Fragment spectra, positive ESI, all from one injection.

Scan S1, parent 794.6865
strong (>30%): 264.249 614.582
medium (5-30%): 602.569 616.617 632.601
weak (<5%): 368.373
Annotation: C48H92NO7+; most likely C48H93NO8 as [M+H-H2O]+. No structure assigned. Class: Sphingolipids. This scan alone may not settle the call. Estimated probability 0.92. Elutes at 24.5 min.

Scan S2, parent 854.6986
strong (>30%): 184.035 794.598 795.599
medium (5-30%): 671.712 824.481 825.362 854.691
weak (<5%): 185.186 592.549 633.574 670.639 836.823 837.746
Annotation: Tentative composition C50H97NO7P+. This scan alone may not settle the call. Elutes at 24.2 min.

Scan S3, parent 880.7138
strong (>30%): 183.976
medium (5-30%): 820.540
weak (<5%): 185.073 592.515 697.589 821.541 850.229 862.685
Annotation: Tentative composition C52H99NO7P+. This scan alone may not settle the call. Estimated probability 0.75. Elutes at 24.4 min.

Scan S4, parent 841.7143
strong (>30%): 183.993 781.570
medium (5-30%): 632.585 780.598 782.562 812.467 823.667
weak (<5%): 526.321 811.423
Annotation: Tentative composition C49H98N2O6P+. This scan alone may not settle the call. Much of the strong signal is not assigned to this ion. Elutes at 24.4 min.

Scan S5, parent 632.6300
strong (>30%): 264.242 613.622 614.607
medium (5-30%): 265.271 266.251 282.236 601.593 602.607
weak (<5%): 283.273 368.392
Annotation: Composition C42H82NO2+; not identified further. This scan alone may not settle the call. Much of the strong signal is not assigned to this ion. Elutes at 24.5 min.

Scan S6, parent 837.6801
strong (>30%): 654.616 778.609 [C44H86NNaO6P+ loss of C3H9N]
medium (5-30%): 146.982 [C2H5NaO4P+] 837.686 [precursor]
weak (<5%): 614.624 632.636
Annotation: Probably SM 42:1;O2, C47H95N2O6P, as [M+Na]+. Estimated probability 0.83. Elutes at 24.4 min.

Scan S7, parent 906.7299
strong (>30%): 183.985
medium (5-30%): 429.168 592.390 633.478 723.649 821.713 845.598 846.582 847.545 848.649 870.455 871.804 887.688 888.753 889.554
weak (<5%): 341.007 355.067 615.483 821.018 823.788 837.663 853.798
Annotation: Tentative composition C54H101NO7P+. This scan alone may not settle the call. Elutes at 24.7 min.

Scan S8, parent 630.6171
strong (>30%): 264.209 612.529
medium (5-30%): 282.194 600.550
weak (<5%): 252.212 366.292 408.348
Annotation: Tentative composition C42H80NO2+. This scan alone may not settle the call. Much of the strong signal is not assigned to this ion. Elutes at 24.4 min.

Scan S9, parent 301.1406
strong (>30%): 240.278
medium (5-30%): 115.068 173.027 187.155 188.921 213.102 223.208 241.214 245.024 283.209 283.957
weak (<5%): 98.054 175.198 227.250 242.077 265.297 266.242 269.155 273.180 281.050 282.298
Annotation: Tentative composition C16H22NaO4+. This scan alone may not settle the call. Much of the strong signal is not assigned to this ion. Elutes at 24.7 min.

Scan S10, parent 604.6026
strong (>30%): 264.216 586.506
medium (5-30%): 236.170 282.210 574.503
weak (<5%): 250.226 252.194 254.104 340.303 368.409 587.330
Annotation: Composition C40H78NO2+; not identified further. This scan alone may not settle the call. Much of the strong signal is not assigned to this ion. Elutes at 24.7 min.

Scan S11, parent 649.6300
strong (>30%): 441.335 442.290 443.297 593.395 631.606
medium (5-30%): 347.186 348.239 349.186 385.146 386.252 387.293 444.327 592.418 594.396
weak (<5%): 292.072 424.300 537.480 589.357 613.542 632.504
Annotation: Tentative composition C42H82NO3+. What was isolated is the M+1 isotope of that ion. Elutes at 24.6 min.

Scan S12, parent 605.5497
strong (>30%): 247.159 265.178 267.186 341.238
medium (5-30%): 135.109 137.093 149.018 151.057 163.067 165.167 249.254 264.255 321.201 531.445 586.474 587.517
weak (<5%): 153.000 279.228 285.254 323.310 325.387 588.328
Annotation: Composition C39H73O4+; not identified further. This scan alone may not settle the call. Elutes at 24.3 min.

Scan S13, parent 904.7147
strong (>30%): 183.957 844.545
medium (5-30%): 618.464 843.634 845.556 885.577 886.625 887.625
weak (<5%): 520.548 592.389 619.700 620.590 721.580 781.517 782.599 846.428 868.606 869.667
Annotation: Tentative composition C54H99NO7P+. This scan alone may not settle the call. Elutes at 24.1 min.

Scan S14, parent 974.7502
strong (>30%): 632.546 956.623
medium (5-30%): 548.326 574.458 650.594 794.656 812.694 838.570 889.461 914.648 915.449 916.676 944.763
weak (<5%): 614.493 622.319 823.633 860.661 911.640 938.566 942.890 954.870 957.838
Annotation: Tentative composition C54H104NO13+. This scan alone may not settle the call. Much of the strong signal is not assigned to this ion. Elutes at 24.1 min.

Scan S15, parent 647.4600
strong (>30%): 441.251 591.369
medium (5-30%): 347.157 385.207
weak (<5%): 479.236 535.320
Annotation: Tentative composition C42H64O3P+. This scan alone may not settle the call. Much of the strong signal is not assigned to this ion. Elutes at 24.6 min.

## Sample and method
Instrument: LTQ Velos ETD
Study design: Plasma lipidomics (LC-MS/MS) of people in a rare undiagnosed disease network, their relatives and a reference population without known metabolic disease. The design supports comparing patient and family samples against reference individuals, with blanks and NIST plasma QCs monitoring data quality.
Run type: pooled QC
Method: LC-MS/MS lipidomics positive mode
Dataset: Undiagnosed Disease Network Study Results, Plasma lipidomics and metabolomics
